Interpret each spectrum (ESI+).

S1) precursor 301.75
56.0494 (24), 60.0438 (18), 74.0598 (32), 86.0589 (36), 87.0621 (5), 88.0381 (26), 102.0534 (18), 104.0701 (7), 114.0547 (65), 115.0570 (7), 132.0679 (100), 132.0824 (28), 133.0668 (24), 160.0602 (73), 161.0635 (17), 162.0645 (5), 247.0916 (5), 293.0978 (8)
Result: Fragments with one fitting formula: 74.0598 C3H8NO+, 56.0494 C3H6N+. Observed at 3.5 min.

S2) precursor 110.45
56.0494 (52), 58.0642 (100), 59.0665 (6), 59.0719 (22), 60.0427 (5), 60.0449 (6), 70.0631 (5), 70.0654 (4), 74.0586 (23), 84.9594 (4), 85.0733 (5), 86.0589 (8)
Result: Not annotated. Observed at 3.5 min.

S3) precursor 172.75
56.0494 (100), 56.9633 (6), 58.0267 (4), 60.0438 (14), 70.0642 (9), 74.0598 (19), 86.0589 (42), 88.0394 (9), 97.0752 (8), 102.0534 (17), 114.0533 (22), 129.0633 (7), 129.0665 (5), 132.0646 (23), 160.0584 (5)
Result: Unassigned. Observed at 3.5 min.

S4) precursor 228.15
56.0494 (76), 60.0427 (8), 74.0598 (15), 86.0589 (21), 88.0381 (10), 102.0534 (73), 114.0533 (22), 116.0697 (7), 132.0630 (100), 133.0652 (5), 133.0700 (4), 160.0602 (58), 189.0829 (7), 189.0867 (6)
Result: Fragments with one fitting formula: 56.0494 C3H6N+. Observed at 3.5 min.

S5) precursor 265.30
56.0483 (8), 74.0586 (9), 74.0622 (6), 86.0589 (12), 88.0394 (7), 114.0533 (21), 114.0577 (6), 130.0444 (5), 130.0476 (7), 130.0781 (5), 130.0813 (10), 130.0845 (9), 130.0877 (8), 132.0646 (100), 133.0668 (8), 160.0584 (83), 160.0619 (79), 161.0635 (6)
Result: Unknown. Observed at 3.5 min.

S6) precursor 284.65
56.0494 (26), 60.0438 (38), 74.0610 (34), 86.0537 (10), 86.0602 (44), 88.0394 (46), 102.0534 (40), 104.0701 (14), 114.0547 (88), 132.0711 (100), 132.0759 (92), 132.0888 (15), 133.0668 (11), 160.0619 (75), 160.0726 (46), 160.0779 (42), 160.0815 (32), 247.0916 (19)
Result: Fragments with one fitting formula: 56.0494 C3H6N+. Observed at 3.5 min.

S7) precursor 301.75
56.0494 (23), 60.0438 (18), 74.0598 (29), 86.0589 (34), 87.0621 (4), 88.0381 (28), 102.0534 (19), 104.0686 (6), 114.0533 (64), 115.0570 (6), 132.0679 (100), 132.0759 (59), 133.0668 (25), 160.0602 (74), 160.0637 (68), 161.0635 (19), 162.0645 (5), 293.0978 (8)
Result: Fragments with one fitting formula: 74.0598 C3H8NO+, 56.0494 C3H6N+. Observed at 3.5 min.

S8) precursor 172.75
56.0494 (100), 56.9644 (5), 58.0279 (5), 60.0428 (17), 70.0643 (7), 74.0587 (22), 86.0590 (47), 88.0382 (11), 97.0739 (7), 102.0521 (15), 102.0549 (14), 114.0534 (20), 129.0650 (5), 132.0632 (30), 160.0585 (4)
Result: No annotation. Observed at 3.5 min.

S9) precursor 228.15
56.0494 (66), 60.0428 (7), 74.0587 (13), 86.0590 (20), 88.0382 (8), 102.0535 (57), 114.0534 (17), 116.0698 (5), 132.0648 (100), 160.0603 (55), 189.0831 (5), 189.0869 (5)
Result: Fragments with one fitting formula: 56.0494 C3H6N+. Observed at 3.5 min.

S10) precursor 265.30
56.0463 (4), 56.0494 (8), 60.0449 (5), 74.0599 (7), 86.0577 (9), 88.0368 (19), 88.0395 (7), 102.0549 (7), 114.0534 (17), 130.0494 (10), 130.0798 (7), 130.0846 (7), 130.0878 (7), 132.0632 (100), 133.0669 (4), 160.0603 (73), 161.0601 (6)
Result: Fragments with one fitting formula: 56.0494 C3H6N+. Observed at 3.5 min.

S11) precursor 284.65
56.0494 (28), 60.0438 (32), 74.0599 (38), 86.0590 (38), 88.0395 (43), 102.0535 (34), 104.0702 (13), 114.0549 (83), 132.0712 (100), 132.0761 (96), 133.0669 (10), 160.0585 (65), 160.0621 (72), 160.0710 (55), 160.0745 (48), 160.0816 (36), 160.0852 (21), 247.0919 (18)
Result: Fragments with one fitting formula: 74.0599 C3H8NO+, 56.0494 C3H6N+. Observed at 3.5 min.

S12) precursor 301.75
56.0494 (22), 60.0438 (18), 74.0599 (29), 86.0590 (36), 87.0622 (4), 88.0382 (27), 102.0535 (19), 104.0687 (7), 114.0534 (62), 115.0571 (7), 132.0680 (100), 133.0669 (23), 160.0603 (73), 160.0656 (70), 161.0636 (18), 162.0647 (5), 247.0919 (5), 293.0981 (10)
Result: Fragments with one fitting formula: 74.0599 C3H8NO+, 56.0494 C3H6N+. Observed at 3.5 min.

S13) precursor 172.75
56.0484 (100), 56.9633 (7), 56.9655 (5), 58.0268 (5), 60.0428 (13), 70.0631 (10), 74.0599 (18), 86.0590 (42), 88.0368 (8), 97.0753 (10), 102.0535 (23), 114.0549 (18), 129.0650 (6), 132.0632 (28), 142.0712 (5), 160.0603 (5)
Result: Not annotated. Observed at 3.5 min.

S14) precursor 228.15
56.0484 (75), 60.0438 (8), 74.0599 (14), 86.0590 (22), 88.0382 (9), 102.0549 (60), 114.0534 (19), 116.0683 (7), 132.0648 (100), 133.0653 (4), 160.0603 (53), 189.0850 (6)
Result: No annotation. Observed at 3.5 min.

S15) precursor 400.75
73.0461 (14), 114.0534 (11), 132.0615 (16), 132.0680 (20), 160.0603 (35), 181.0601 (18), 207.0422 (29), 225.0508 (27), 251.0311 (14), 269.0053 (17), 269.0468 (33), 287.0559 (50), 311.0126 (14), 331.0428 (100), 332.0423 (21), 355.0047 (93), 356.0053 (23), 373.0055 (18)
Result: Fragments with one fitting formula: 160.0603 C6H10NO4+. Observed at 3.5 min.

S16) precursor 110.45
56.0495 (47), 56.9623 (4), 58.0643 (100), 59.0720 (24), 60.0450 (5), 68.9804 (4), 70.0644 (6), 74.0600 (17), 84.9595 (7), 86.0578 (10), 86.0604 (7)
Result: Unknown. Observed at 3.6 min.

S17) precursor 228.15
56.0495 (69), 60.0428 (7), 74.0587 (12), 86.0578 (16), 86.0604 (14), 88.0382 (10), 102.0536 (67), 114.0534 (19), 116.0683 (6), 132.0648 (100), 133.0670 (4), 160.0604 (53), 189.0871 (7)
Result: Fragments with one fitting formula: 56.0495 C3H6N+. Observed at 3.6 min.

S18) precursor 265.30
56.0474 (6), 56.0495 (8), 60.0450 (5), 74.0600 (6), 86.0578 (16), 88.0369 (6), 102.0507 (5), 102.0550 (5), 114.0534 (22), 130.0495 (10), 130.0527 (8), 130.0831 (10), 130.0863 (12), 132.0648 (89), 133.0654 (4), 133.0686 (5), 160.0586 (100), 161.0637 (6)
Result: Fragments with one fitting formula: 56.0495 C3H6N+. Observed at 3.6 min.

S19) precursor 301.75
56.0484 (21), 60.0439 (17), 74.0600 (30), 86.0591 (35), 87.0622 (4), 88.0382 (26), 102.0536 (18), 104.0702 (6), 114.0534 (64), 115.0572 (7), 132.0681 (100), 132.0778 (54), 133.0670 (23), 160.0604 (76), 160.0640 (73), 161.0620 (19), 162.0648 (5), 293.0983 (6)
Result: Fragments with one fitting formula: 74.0600 C3H8NO+. Observed at 3.6 min.

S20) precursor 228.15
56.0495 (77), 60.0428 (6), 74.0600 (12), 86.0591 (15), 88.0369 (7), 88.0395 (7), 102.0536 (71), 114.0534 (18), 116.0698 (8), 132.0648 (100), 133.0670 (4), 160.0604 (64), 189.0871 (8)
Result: Fragments with one fitting formula: 56.0495 C3H6N+. Observed at 3.6 min.

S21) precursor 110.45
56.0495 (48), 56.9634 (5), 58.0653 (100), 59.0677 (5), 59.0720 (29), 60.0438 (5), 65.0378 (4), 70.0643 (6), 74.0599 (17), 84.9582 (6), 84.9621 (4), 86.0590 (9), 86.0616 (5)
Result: Not annotated. Observed at 3.6 min.

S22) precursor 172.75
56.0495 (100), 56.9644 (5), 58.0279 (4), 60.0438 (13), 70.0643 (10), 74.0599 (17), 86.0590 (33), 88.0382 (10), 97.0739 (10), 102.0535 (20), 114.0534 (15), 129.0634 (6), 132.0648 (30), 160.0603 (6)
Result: Not annotated. Observed at 3.6 min.

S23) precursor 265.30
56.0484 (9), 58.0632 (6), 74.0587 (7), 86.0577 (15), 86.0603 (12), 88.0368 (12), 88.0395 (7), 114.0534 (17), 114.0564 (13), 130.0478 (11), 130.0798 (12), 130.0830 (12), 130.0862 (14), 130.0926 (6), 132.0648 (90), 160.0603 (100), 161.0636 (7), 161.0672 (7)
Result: No confident match or formula. Observed at 3.6 min.

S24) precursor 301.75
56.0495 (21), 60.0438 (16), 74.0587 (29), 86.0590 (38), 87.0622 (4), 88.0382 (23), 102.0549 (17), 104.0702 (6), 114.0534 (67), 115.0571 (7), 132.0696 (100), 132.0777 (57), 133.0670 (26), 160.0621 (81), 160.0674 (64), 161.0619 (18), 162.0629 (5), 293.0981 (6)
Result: Fragments with one fitting formula: 56.0495 C3H6N+. Observed at 3.6 min.

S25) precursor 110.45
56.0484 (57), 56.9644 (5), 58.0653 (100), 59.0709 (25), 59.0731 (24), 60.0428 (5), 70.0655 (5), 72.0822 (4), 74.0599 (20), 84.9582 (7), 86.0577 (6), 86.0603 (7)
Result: No confident match or formula. Observed at 3.6 min.

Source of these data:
Study organism: Water
Material: drinking water passive sampler extract
Method: in-house method, reversed-phase LC-HRMS
Keywords: Network
Accession: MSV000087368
